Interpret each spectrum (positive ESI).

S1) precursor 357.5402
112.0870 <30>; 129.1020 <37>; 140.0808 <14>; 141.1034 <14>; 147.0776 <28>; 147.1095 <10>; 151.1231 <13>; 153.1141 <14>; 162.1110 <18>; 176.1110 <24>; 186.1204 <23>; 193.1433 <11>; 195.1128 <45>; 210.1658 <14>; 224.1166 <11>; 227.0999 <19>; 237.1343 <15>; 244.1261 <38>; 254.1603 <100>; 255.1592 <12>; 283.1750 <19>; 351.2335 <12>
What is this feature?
By mass alone: 151.1231 C9H15N2+. Observed at 159 s.

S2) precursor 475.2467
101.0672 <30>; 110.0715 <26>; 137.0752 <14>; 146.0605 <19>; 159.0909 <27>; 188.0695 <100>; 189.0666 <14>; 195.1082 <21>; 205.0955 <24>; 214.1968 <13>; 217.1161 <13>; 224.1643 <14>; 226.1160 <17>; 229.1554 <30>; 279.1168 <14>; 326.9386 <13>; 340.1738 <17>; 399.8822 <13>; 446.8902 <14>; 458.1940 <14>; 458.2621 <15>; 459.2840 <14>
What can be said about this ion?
Not annotated. Observed at 195 s.

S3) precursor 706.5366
86.0960 <9> <C5H12N+>; 122.8536 <9>; 125.0024 <16>; 125.0669 <13>; 131.8299 <9>; 141.0589 <9>; 150.0102 <10>; 156.0000 <13>; 159.0464 <12>; 175.8862 <9>; 183.9329 <10>; 184.0732 <100>; 185.0737 <33>; 206.8937 <10>; 250.1775 <10>; 283.1770 <10>; 309.1193 <11>; 316.1314 <10>; 419.1983 <9>; 476.1860 <9>; 497.3499 <10>; 546.3572 <9>
Best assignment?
Likely the lipid PC 30:0 (C38H76NO8P, [M+H]+). Observed at 444 s.

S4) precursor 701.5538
105.0704 <10> <C8H9+>; 124.9990 <10>; 164.9207 <10>; 183.9407 <10>; 184.0734 <100>; 185.1154 <8>; 191.0476 <9> <C7H12O4P+>; 195.9643 <9>; 198.2193 <10>; 225.0133 <10>; 235.1656 <9>; 264.9243 <9>; 286.3130 <9>; 319.9703 <8>; 337.2847 <9>; 339.2904 <14>; 340.2891 <14>; 365.2793 <8>; 394.8873 <9>; 396.9243 <9>; 420.8312 <9>; 583.9141 <9>
What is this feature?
Tentative composition C39H78N2O6P+. A better scan would help confirm this. Observed at 487 s.

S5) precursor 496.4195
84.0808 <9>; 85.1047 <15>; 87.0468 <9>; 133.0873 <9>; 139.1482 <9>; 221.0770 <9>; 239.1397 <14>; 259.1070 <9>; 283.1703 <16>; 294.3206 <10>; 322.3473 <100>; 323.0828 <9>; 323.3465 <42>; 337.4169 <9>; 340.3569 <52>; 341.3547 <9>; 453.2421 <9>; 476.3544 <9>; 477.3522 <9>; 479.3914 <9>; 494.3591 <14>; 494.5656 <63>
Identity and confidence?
Tentative composition C26H58NO7+. The call may need more than this one scan. Observed at 499 s.

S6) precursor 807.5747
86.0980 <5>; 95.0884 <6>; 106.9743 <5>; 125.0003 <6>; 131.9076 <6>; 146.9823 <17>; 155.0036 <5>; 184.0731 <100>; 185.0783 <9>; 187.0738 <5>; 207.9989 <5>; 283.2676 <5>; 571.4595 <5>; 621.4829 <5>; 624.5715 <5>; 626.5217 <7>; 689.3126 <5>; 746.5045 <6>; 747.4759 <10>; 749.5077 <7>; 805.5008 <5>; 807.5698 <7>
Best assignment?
A weak lead: PC 38:6, C46H80NO8P, [M+H]+. The selected precursor is its M+1 isotope peak. Observed at 564 s.

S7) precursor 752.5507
117.0925 <14>; 120.9627 <11>; 184.0739 <100>; 216.9229 <20>; 268.9618 <12>; 301.1911 <14>; 302.7975 <13>; 305.2621 <12>; 309.2798 <12> <C20H37O2+>; 362.2803 <17>; 363.9739 <12>; 364.2969 <12>; 386.2721 <13>; 389.3004 <15> <C23H42NaO3+>; 402.1420 <12>; 474.1476 <13>; 520.5750 <12>; 547.8097 <12>; 571.4729 <22>; 572.4604 <12>; 613.5557 <17>; 710.4950 <12>
What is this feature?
Tentative composition C41H80NNaO7P+. This ion alone may not settle the call. Observed at 596 s.

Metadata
Source: Homo sapiens
Mass spectrometer: maXis
Material: sputum
Method: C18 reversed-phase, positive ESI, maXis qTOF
Dataset: Cross Sectional CF Sputum Samples
Keywords: cystic fibrosis, sputum
